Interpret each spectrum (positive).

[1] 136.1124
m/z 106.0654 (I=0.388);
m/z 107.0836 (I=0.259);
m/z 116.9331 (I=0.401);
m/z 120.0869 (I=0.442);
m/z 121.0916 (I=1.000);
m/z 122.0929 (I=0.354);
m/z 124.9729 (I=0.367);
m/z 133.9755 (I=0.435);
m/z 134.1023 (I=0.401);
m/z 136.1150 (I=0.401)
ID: Ion formula probably C9H14N+. A better scan would help confirm this. Some main peaks are unassigned, so the spectrum may be mixed. It comes off at 398 s.

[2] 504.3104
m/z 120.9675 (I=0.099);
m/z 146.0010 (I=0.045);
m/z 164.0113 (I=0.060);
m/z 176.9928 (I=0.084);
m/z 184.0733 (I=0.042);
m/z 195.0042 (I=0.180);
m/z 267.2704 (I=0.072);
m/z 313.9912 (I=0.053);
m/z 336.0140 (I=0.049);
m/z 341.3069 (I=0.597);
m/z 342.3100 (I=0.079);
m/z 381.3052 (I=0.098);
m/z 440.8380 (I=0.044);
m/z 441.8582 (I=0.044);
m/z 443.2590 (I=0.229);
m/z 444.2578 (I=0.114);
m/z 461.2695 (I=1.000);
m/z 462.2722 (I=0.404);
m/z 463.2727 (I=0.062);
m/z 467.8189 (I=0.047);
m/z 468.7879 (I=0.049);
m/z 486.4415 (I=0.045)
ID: The ion is C23H48NNaO7P+. A better scan would help confirm this. It comes off at 405 s.

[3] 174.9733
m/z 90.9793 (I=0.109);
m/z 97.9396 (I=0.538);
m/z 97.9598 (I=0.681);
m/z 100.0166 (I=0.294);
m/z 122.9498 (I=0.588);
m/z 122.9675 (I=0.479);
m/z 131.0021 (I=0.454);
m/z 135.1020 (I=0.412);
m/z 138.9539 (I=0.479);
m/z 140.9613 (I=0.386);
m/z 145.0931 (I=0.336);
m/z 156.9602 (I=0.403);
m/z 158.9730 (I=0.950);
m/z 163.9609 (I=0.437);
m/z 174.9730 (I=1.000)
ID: Reads as inorganic or metal-containing ion. Estimated probability 0.65. It comes off at 398 s.

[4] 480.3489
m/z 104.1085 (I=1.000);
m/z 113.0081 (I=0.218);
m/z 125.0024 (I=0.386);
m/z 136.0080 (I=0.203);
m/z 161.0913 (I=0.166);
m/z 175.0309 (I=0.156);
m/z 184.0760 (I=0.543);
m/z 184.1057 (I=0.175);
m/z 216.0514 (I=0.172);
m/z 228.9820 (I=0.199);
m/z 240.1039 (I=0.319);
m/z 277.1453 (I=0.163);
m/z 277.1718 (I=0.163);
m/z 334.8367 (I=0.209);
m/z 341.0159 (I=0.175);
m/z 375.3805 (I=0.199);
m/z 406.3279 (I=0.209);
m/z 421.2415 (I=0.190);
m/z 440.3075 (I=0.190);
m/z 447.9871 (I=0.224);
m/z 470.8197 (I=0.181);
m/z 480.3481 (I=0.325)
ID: The ion is C24H51NO6P+. Some main peaks are unassigned, so the spectrum may be mixed. It comes off at 389 s.

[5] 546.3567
m/z 104.1072 (I=0.416) C5H14NO+;
m/z 146.9825 (I=0.200) C2H5NaO4P+;
m/z 341.3105 (I=0.118) C24H39N+•;
m/z 487.2831 (I=1.000) C23H45NaO7P+ (C3H9N lost);
m/z 488.2844 (I=0.286);
m/z 489.2903 (I=0.071);
m/z 546.3541 (I=0.071) precursor
ID: A weak lead: LPC 18:0, C26H54NO7P, [M+Na]+. Estimated probability 0.52. It comes off at 413 s.

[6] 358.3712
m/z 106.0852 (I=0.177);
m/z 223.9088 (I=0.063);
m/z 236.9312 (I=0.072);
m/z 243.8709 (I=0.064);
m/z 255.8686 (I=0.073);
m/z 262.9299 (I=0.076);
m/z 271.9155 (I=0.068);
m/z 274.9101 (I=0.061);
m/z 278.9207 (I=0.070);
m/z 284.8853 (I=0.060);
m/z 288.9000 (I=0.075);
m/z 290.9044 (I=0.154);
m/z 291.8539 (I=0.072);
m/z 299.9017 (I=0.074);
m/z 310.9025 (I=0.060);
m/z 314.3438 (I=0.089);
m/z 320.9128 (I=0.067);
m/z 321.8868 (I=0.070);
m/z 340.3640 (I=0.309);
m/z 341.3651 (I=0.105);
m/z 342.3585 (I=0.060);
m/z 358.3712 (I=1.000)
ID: Ion formula probably C22H48NO2+. It comes off at 407 s.

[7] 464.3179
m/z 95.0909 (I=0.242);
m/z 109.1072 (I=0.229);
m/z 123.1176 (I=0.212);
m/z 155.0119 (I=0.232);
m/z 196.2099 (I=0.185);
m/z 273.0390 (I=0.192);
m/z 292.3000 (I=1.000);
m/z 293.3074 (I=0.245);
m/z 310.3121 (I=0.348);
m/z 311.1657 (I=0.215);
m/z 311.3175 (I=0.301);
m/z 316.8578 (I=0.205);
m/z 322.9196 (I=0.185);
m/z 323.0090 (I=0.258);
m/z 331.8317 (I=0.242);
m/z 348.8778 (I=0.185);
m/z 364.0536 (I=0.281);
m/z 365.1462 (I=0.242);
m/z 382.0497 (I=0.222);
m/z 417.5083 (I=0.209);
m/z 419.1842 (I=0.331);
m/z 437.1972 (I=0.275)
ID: Ion formula probably C23H47NO6P+. Some main peaks are unassigned, so the spectrum may be mixed. It comes off at 391 s.

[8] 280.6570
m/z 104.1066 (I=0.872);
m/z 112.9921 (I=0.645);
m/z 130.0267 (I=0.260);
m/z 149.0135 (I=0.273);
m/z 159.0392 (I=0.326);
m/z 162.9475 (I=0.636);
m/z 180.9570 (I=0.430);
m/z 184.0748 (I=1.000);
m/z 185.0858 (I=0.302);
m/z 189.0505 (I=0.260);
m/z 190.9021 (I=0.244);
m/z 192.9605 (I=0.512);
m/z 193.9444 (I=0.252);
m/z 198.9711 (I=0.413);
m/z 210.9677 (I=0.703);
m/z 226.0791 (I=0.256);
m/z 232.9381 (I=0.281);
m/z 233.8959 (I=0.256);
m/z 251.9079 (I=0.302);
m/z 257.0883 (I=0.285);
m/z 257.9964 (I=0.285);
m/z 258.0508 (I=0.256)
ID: Reads as inorganic or metal-containing ion. A better scan would help confirm this. Estimated probability 0.78. It comes off at 387 s.

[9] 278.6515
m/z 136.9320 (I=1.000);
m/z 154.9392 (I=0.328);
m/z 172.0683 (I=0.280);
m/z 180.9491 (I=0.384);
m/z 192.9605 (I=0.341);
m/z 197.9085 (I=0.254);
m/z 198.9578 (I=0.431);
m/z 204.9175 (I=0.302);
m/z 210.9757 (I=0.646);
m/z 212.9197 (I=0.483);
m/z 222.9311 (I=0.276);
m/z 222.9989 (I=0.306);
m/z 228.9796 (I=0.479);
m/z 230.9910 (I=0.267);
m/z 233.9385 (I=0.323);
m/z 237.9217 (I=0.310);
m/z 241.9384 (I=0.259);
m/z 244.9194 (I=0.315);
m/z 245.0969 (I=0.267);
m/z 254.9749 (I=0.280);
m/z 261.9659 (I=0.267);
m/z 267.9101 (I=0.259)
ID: Reads as inorganic or metal-containing ion. Estimated probability 0.65. It comes off at 405 s.

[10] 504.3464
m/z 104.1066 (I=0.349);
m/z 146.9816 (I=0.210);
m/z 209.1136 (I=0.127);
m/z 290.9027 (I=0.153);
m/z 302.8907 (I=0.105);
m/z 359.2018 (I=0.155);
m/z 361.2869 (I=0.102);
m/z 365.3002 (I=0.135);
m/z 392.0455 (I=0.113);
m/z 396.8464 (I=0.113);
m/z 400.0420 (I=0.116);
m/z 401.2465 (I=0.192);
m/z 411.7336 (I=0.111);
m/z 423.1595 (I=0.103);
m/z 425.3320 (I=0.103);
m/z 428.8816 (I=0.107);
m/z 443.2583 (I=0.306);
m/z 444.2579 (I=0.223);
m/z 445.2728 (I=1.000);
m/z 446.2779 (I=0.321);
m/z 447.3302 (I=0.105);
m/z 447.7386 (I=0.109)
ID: Likely formula C24H52NO6P ([M+Na]+, ion C24H52NNaO6P+). It comes off at 387 s.

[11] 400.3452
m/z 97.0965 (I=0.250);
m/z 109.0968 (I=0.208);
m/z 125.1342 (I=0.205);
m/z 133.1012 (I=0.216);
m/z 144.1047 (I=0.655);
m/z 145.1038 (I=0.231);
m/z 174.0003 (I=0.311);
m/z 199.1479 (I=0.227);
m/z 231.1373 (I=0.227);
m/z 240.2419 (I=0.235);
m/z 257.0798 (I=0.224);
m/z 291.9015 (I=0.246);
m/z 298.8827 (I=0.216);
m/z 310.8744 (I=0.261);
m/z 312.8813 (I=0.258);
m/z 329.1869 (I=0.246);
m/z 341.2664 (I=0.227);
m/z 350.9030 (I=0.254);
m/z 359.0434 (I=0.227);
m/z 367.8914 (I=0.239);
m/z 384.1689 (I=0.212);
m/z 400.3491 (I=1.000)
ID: Unknown. It comes off at 390 s.

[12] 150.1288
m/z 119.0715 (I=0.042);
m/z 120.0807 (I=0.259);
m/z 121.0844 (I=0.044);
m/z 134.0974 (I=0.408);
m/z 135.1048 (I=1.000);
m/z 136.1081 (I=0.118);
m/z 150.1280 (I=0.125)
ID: Tentative formulas, best first: C10H16N+, score 0.84. The first would be C10H15N as [M+H]+. Assuming C10H16N+: assigned ions: 134.0974 C9H12N+, 120.0807 C8H10N+. It comes off at 393 s.

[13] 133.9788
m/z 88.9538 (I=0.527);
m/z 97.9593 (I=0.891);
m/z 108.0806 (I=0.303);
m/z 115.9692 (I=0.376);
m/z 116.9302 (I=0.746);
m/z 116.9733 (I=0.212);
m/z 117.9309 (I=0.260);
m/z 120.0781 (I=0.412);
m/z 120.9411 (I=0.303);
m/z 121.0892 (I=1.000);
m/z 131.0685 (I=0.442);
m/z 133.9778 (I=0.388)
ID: Reads as inorganic or metal-containing ion. A better scan would help confirm this. Estimated probability 0.70. It comes off at 409 s.

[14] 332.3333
m/z 91.0561 (I=0.203);
m/z 130.0880 (I=0.058);
m/z 152.9594 (I=0.059);
m/z 161.1443 (I=0.067);
m/z 182.9276 (I=0.068);
m/z 214.9237 (I=0.061);
m/z 215.1309 (I=0.064);
m/z 240.2694 (I=1.000) C16H34N+ (C7H8 lost);
m/z 241.2726 (I=0.107);
m/z 245.8796 (I=0.073);
m/z 250.9486 (I=0.056);
m/z 269.9155 (I=0.063);
m/z 278.8808 (I=0.063);
m/z 282.8968 (I=0.056);
m/z 284.2876 (I=0.059);
m/z 290.8988 (I=0.064);
m/z 291.9049 (I=0.077);
m/z 299.9124 (I=0.061);
m/z 301.8940 (I=0.087);
m/z 309.9102 (I=0.067);
m/z 314.2134 (I=0.058);
m/z 332.3319 (I=0.140) precursor
ID: [M]+ of C23H42N; a weak lead is Benzyl-dimethyl-tetradecylammonium, CCCCCCCCCCCCCC[N+](C)(C)Cc1ccccc1 or something close to it. Estimated probability 0.61. It comes off at 399 s.
Chance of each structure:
Benzyl-dimethyl-tetradecylammonium, CCCCCCCCCCCCCC[N+](C)(C)Cc1ccccc1 as [M]+, p=61%
Piptamine(antibiotic), CCCCCCCCCCCCCCCN(C)Cc1ccccc1 as [M+H]+, p=4%
N-benzylhexadecan-1-amine, CCCCCCCCCCCCCCCCNCc1ccccc1 as [M+H]+, p=4%
other, p=31%

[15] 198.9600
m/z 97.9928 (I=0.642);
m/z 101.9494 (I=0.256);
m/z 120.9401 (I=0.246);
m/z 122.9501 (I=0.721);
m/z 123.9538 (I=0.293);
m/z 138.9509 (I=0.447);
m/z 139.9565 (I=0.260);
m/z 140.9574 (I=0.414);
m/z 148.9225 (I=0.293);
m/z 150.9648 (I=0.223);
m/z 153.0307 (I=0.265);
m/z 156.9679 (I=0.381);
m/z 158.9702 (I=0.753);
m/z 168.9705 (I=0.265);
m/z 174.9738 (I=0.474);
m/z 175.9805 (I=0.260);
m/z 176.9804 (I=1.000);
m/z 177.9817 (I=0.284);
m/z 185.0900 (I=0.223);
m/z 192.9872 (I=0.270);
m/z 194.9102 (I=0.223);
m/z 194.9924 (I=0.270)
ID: Reads as inorganic or metal-containing ion. Estimated probability 0.65. It comes off at 412 s.

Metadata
Source: Homo sapiens
MS platform: maXis
Preparation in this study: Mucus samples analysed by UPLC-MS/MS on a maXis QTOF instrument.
This injection: material: sinus mucus
Study: CF sinusitis samples
Accession: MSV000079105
